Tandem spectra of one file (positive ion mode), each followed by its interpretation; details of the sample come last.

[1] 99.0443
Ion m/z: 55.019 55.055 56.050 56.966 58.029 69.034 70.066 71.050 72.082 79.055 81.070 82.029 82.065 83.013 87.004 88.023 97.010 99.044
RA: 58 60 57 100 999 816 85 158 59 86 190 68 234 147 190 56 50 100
Precursor loses CH2O to 69.034. Fragments with one fitting formula: 83.013 C4H3O2+, 71.050 C4H7O+, 69.034 C4H5O+, 55.055 C4H7+. The spectrum may be mixed. Retention 172 s. Energy setting: 30.

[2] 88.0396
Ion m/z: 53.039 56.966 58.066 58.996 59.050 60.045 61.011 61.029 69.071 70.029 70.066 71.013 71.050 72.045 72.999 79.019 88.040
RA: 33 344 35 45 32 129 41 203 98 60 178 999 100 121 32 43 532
Precursor loses NH3 to 71.013. Fragments with one fitting formula: 72.045 C3H6NO+, 71.013 C3H3O2+, 70.029 C3H4NO+. The spectrum may be mixed. Retention 172 s. Energy setting: 30.

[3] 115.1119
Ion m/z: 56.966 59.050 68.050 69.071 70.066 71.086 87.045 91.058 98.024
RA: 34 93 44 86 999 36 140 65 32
Fragments with one fitting formula: 70.066 C4H8N+, 69.071 C5H9+. Commonly read as 70.066 (proline immonium), though other structures fit. The spectrum may be mixed. Retention 172 s. Energy setting: 30.

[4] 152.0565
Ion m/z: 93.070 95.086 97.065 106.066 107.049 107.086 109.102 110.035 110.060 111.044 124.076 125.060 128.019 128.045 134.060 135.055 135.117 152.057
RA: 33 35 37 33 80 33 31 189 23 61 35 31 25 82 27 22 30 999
Tentative composition C5H6N5O+. Possibly formed in the source. Retention 173 s. Energy setting: 30.

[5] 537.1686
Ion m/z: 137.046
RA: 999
assignment: [C5H5N4O+]
Tentative composition C20H25N8O10+. Retention 173 s. Energy setting: 30.
Ranked candidates for C10H12N4O5 [2M+H]+: Inosine, O=c1nc[nH]c2c1ncn2C1OC(CO)C(O)C1O 30%; other 70%

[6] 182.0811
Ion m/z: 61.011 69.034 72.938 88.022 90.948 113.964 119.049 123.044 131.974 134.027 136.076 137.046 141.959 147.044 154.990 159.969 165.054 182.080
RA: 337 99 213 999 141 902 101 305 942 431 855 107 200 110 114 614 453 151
Tentative composition C9H12NO3+. Much of the strong signal is not assigned to this ion. The spectrum may be mixed. Retention 173 s. Energy setting: 30.

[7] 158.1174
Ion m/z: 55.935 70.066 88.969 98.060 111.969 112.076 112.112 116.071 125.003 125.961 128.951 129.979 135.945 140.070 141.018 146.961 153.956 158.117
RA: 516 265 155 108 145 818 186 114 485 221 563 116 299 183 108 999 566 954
Ion C8H16NO2+, likely [M+H]+ of C8H15NO2; structure open. The spectrum may be mixed. Retention 173 s. Energy setting: 30.

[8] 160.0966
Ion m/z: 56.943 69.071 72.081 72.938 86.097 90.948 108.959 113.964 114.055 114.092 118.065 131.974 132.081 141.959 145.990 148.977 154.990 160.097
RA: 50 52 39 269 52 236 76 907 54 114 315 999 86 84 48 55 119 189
Tentative composition C7H14NO3+. Much of the strong signal is not assigned to this ion. The spectrum may be mixed. Retention 174 s. Energy setting: 30.

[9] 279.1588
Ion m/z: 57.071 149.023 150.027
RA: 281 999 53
assignment: [C4H9+] [C8H5O3+] -
[M+H]+ of C16H22O4; a weak lead is Dibutyl phthalate, CCCCOC(=O)c1ccccc1C(=O)OCCCC or something close to it. Class: Benzene and substituted derivatives. Retention 174 s. Energy setting: 30.
Ranked candidates for C16H22O4 [M+H]+: Dibutyl phthalate, CCCCOC(=O)c1ccccc1C(=O)OCCCC 55%; Diisobutyl phthalate, CC(C)COC(=O)c1ccccc1C(=O)OCC(C)C 11%; other 34%

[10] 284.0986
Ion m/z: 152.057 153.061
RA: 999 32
assignment: [C5H6N5O+] -
[M+H]+ of C10H13N5O5; a weak lead is Guanosine, Nc1nc2c(ncn2C2OC(CO)C(O)C2O)c(=O)[nH]1 or something close to it. Class: Purine nucleosides. Retention 174 s. Energy setting: 30.
Ranked candidates for C10H13N5O5 [M+H]+: Guanosine, Nc1nc2c(ncn2C2OC(CO)C(O)C2O)c(=O)[nH]1 17%; Nc1c2ncn(C3OC(CO)C(O)C3O)c2nc[n+]1[O-] 5%; Crotonoside, Nc1nc(O)nc2c1ncn2C1OC(CO)C(O)C1O 3%; other 75%

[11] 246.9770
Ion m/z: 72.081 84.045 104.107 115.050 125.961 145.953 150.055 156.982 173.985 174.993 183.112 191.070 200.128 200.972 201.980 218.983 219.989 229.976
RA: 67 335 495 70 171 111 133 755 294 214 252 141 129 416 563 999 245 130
Probably not a sample metabolite as such: iron adduct ion, FeC6H9NO6+. Retention 174 s. Energy setting: 30.

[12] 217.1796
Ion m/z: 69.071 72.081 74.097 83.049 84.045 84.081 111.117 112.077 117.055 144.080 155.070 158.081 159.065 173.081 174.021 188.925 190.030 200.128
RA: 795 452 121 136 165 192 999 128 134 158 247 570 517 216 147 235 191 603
Fragments with one fitting formula: 111.117 C8H15+, 69.071 C5H9+. Retention 175 s. Energy setting: 30.

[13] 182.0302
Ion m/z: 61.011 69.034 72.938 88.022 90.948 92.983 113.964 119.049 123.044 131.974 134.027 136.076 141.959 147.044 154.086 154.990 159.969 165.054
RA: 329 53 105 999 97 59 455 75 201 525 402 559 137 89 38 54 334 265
Ion C5H12NO2S2+, likely [M+H]+ of C5H11NO2S2; structure open. Much of the strong signal is not assigned to this ion. The spectrum may be mixed. Retention 175 s. Energy setting: 30.

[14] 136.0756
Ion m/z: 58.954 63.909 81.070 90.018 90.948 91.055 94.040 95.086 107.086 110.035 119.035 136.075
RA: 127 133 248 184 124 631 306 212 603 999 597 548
Composition C8H10NO+; not identified further. The spectrum may be mixed. Retention 175 s. Energy setting: 30.

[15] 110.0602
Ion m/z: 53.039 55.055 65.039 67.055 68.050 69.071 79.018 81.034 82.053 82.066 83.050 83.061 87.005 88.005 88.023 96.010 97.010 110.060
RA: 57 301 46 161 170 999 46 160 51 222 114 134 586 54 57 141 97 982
Tentative composition C6H8NO+. Another ion of the same compound would help confirm this. Retention 175 s. Energy setting: 30.

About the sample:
Organism or sample type: Mus musculus
Acquired on: Thermo Q Exactive Orbitrap
This injection: time: day 21 after surgery; treatment: unilateral ischemia-reperfusion (UIR); material: kidney; method: positive mode; strain: C57BL/6
Title: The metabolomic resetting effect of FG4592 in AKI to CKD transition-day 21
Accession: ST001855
